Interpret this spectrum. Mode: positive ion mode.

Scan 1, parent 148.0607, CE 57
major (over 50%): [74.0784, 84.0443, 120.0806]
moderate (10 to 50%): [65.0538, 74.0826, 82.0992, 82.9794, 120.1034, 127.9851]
[M+H]+ of C5H9NO4, probably glutamic acid, NC(CCC(=O)O)C(=O)O. Some main peaks are unassigned, so the spectrum may be mixed. The spectrum may be mixed. Eluted at 9.0 min.

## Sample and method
Source given for the study: Eggerthella lenta
Acquired on: Thermo Q Exactive HF hybrid Orbitrap
This injection: time point: TP3; sample: R_2243_TP3i_2; arg group: R
Title: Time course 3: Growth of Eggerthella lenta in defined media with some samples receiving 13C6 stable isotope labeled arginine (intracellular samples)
